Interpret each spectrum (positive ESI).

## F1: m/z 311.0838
92.0549(144) / 108.0491(332) (C3H10NOS+) / 127.0557(35) / 141.0575(37) / 154.0668(107) (C11H8N+) / 155.0728(94) / 156.0157(410) / 156.0809(999) (C11H10N+) / 157.0835(58) / 173.0618(71) / 218.0262(85) / 230.0832(39) / 245.1061(142) (C12H13N4O2+) / 311.0842(225) (C12H15N4O4S+ (precursor))
Identity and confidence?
Likely Sulfadimethoxine, COc1cc(NS(=O)(=O)c2ccc(N)cc2)nc(OC)n1 (C12H14N4O4S, [M+H]+). Class: Benzene and substituted derivatives. Estimated probability 0.78. It comes off at 4.1 min.
Structure candidates for C12H14N4O4S [M+H]+, most likely first: Sulfadimethoxine, COc1cc(NS(=O)(=O)c2ccc(N)cc2)nc(OC)n1: 0.78 | sulphamoprine, COc1cc(OC)nc(NS(=O)(=O)c2ccc(N)cc2)n1: 0.09 | Sulfadoxine, COc1ncnc(NS(=O)(=O)c2ccc(N)cc2)c1OC: 0.05 | none of these: 0.08

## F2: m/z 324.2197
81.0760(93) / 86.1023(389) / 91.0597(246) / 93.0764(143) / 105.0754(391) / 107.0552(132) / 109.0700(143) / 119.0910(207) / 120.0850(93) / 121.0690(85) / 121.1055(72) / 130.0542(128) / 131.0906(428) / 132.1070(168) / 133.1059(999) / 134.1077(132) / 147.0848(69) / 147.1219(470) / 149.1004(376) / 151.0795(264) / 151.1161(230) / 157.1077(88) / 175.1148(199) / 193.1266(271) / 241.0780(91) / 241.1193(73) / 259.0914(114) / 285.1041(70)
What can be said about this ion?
Tentative composition C18H30NO4+. Much of the strong signal is not assigned to this ion. It comes off at 3.9 min.

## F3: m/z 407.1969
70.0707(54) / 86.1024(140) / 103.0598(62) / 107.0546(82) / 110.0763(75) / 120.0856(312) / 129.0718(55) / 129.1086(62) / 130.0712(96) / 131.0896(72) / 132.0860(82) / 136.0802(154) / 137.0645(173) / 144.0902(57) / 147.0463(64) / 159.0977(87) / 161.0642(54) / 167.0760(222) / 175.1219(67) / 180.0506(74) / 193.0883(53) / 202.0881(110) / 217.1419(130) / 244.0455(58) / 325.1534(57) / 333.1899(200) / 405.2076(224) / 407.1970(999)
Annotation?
The ion is C22H28N2NaO4+. Another ion of the same compound would help confirm this. It comes off at 3.8 min.

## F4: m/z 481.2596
85.0337(435) / 86.1024(246) / 110.0763(190) / 116.0750(108) / 120.0858(371) (C5H14NS+) / 126.0268(629) / 137.0647(131) (C5H13O2S+) / 144.1062(197) / 149.1371(232) / 156.0804(150) (C11H10N+) / 167.1470(149) / 173.1322(360) (C13H17+) / 180.1041(111) (C10H14NO2+) / 187.1483(352) (C14H19+) / 188.1502(166) / 201.1274(147) (C14H17O+) / 213.1526(107) / 215.1431(106) (C15H19O+) / 225.1646(121) (C17H21+) / 231.1627(301) / 269.1774(183) (C15H25O4+) / 297.1727(115) / 302.1452(220) (C14H24NO4S+) / 315.1832(114) (C16H27O6+) / 355.2627(185) (C19H35N2O4+) / 356.2463(998) (C19H34NO5+) / 357.2494(271) / 481.2590(999) (C21H41N2O8S+ (precursor))
What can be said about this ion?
C21H41N2O8S+; most likely C21H40N2O8S as [M+H]+. No structure assigned. Class: Fatty Acyls. This scan alone may not settle the call. Estimated probability 0.89. It comes off at 3.8 min.
Structure candidates for C21H40N2O8S [M+H]+, most likely first: C[N+](C)(C)CC(CC(=O)[O-])OC(=O)CCCCCCCCCCC(=O)NCCS(=O)(=O)O (in silico): 0.18 | none of these: 0.82

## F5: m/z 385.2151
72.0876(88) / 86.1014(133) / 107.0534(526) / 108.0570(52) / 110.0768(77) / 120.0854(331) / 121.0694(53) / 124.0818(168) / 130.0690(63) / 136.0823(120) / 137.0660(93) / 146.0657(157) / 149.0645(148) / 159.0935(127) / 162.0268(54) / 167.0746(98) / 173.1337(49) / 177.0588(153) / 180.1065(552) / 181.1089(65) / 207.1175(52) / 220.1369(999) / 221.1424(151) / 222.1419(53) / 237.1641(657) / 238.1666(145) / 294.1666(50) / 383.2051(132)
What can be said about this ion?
The ion is C22H29N2O4+. This scan alone may not settle the call. Much of the strong signal is not assigned to this ion. It comes off at 3.8 min.

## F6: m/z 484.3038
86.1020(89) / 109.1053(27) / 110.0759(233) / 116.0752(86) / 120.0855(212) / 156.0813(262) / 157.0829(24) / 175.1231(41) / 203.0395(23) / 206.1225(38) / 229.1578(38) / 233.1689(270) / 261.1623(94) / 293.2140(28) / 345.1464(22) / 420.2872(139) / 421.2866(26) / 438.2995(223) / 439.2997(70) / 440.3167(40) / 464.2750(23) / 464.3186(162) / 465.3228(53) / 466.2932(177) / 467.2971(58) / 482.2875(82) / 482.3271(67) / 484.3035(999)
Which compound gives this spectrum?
Mass differences fit H2O to 466.2932, CO2 to 440.3167, CH2O2 to 438.2995, CH2O2 + H2O to 420.2872. Formula: undetermined. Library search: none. It comes off at 4.1 min.

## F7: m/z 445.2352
117.0387(30) / 137.0642(284) / 145.0327(336) / 149.0639(45) / 177.0589(999) / 178.0619(89) / 179.0732(66) / 250.1469(498) (C14H20NO3+) / 251.1509(80) / 267.1735(411) (C14H23N2O3+) / 268.1770(62) / 445.2365(30) (C24H33N2O6+ (precursor))
What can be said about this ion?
Likely JBIR-94, COc1cc(CCC(=O)NCCCCNC(=O)CCc2ccc(O)c(OC)c2)ccc1O (C24H32N2O6, [M+H]+). Estimated probability 0.74. It comes off at 4.1 min.
Structure candidates for C24H32N2O6 [M+H]+, most likely first: JBIR-94, COc1cc(CCC(=O)NCCCCNC(=O)CCc2ccc(O)c(OC)c2)ccc1O: 0.74 | none of these: 0.26

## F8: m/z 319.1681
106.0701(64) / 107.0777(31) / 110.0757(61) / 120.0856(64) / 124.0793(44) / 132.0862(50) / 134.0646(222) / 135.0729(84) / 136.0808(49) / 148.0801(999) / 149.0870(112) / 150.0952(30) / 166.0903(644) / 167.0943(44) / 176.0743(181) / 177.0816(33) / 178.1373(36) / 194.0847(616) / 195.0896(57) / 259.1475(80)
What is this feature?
The ion is C17H23N2O4+. This scan alone may not settle the call. Much of the strong signal is not assigned to this ion. It comes off at 4.0 min.

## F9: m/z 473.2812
70.0713(59) / 86.1019(273) / 87.1045(56) / 110.0759(86) / 116.0756(375) / 120.0860(569) (C5H14NS+) / 136.0787(66) / 137.0644(56) (C5H13O2S+) / 142.1270(68) / 143.1229(102) / 147.1181(63) (C11H15+) / 159.0960(74) (C7H15N2S+) / 172.1191(56) / 177.0603(62) (C7H13O3S+) / 183.1162(54) / 183.1543(61) / 187.1487(999) (C14H19+) / 199.0896(64) (C9H15N2OS+) / 200.1430(117) (C14H18N+) / 201.1271(135) / 206.1216(146) (C9H20NO2S+) / 215.1430(321) / 217.1404(96) / 228.1402(63) (C15H18NO+) / 229.1226(67) (C15H17O2+) / 229.1573(329) (C11H21N2O3+) / 263.1418(463) / 360.1961(60) (C16H30N3O4S+)
What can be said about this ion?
C22H41N4O5S+; most likely C22H40N4O5S as [M+H]+. No structure assigned. This scan alone may not settle the call. Estimated probability 0.81. It comes off at 3.8 min.

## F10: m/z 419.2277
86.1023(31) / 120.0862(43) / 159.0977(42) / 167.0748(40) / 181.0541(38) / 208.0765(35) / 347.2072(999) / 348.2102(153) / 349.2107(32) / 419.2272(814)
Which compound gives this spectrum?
C18H36NaO9+; most likely C18H36O9 as [M+Na]+. No structure assigned. Class: Carboxylic acids and derivatives. Estimated probability 0.86. It comes off at 4.0 min.
Structure candidates for C18H36O9 [M+Na]+, most likely first: CCCOCCOCCOCCOCCOCCOCCOCCC(=O)O: 0.06 | O=C(O)CCOCCCOCCCOCCCOCCCOCC(O)CO (in silico): 0.04 | CC(C)OCCOCCOCCOCCOCCOCCOCCC(=O)O: 0.04 | COCCOCCOCCOCCOCCCOCCCOCCC(=O)O (in silico): 0.03 | none of these: 0.83

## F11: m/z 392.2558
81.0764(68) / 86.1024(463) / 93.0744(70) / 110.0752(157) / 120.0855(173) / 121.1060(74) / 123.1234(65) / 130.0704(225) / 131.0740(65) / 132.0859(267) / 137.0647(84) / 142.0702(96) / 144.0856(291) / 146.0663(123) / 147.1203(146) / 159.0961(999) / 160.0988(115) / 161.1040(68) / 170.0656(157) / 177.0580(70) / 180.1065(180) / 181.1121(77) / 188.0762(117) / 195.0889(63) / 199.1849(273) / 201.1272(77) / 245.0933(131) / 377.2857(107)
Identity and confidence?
C21H34N3O4+; most likely C21H33N3O4 as [M+H]+. No structure assigned. Much of the strong signal is not assigned to this ion. It comes off at 3.8 min.

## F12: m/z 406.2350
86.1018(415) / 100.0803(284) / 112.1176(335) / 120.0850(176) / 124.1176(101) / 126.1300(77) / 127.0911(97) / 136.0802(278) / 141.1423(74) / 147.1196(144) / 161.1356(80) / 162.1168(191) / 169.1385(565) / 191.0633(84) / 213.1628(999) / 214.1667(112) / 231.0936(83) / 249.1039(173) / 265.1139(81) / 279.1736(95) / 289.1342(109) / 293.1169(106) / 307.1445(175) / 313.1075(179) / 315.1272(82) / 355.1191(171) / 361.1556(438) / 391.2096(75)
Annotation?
Tentative composition C21H32N3O5+. This scan alone may not settle the call. Much of the strong signal is not assigned to this ion. It comes off at 4.1 min.

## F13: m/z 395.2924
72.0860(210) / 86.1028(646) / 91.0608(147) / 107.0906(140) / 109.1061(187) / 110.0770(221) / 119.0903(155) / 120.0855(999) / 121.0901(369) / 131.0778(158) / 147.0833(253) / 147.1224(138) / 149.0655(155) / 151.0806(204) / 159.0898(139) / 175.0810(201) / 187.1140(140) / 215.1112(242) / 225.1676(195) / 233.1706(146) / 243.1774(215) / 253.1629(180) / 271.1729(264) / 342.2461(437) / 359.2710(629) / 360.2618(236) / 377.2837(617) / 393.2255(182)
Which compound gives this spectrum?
Tentative composition C22H39N2O4+. This scan alone may not settle the call. Much of the strong signal is not assigned to this ion. It comes off at 4.0 min.

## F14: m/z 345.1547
70.0715(61) / 84.0860(57) / 86.1018(215) / 91.0606(76) / 110.0765(89) / 116.0758(80) / 119.0540(54) / 120.0861(97) / 136.0760(51) / 137.0628(69) / 145.1070(51) / 146.0633(61) / 147.0852(54) / 147.1191(84) (C11H15+) / 149.1021(56) / 162.0595(75) / 186.0806(55) / 201.1266(49) / 227.0896(95) (C9H16NaO5+) / 253.1205(64) / 273.1346(999) / 274.1382(89) / 287.1458(117) (C12H24NaO6+) / 299.1100(96) (C12H20NaO7+) / 300.1082(49) / 309.0895(60) / 327.1023(83) / 345.1566(831) (C14H26NaO8+ (precursor))
Identity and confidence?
Tentative composition C14H26NaO8+. The call may need more than this one scan. Estimated probability 0.61. It comes off at 3.9 min.

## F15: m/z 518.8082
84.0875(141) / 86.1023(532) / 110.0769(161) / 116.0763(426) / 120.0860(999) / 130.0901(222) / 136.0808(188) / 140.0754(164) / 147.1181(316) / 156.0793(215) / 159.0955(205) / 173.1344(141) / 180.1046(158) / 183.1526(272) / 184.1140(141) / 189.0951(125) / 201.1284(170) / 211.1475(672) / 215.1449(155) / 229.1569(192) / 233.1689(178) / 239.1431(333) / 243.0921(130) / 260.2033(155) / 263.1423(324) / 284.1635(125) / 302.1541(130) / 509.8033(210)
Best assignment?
By mass alone: 173.1344 C13H17+, 147.1181 C11H15+. Formula: undetermined. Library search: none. It comes off at 3.8 min.

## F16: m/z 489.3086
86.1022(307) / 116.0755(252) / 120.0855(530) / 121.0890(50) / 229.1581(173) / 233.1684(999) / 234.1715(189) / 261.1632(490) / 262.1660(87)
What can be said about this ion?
The ion is C26H41N4O5+. Much of the strong signal is not assigned to this ion. It comes off at 4.1 min.

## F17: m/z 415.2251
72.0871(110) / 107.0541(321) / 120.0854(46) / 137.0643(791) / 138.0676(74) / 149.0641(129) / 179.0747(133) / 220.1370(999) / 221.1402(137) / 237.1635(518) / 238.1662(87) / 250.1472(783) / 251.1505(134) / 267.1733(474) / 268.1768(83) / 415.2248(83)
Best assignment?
The ion is C23H31N2O5+. This scan alone may not settle the call. Much of the strong signal is not assigned to this ion. It comes off at 3.9 min.

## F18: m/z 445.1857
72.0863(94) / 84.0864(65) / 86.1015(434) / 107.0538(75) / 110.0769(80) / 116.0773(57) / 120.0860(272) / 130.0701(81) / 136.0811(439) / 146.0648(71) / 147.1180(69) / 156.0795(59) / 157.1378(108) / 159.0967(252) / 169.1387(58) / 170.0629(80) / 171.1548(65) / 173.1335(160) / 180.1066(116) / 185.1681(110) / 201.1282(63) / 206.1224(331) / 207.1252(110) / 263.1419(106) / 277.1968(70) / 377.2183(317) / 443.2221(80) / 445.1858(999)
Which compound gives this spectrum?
By mass alone: 173.1335 C13H17+, 147.1180 C11H15+. Formula: undetermined. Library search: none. It comes off at 3.8 min.

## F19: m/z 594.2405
120.0862(64) (C5H14NS+) / 126.0271(239) / 188.0981(57) / 190.1118(66) / 199.1517(55) (C12H23S+) / 208.0674(289) / 209.1360(62) (C13H21S+) / 227.1470(176) (C13H23OS+) / 229.1621(70) / 253.1629(96) (C15H25OS+) / 263.1436(82) (C19H19O+) / 267.1754(58) (C19H23O+) / 301.1781(58) / 317.2290(105) / 335.2389(720) (C24H31O+) / 336.2430(244) / 337.2538(143) (C24H33O+) / 352.1612(68) / 353.2497(223) (C24H33O2+) / 354.2533(72) / 460.2534(652) (C22H38NO9+) / 461.2576(211) / 462.2695(267) / 463.2703(92) / 478.2643(999) / 479.2682(413) / 480.2726(106) / 591.2619(104)
Annotation?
C26H44NO10S2+; most likely C26H43NO10S2 as [M+H]+. No structure assigned. Class: Steroids and steroid derivatives. Estimated probability 0.85. It comes off at 4.1 min.
Structure candidates for C26H43NO10S2 [M+H]+, most likely first: CC(CCC(=O)NCCS(=O)(=O)O)C1CCC2C3C(=O)CC4CC(OS(=O)(=O)O)CCC4(C)C3CC(O)C12C (in silico): 0.04 | CC(CCC(=O)NCCS(=O)(=O)O)C1CCC2C3C(OS(=O)(=O)O)CC4CC(=O)CCC4(C)C3CC(O)C12C (in silico): 0.03 | CC(CCC(=O)NCCS(=O)(=O)O)C1CCC2C3C(O)CC4CC(=O)CCC4(C)C3CC(OS(=O)(=O)O)C12C (in silico): 0.03 | none of these: 0.90

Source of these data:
Source: Mus musculus
Instrument: impact
Method: LC-MS C18 positive ESI, maXis Impact
Time: day 10 post-infection
Extract: 50% methanol
Treatment: uninfected control
Material: feces
Health: healthy
Infection phase: post
Latitude and longitude as deposited: 32.84 N, 117.26 W
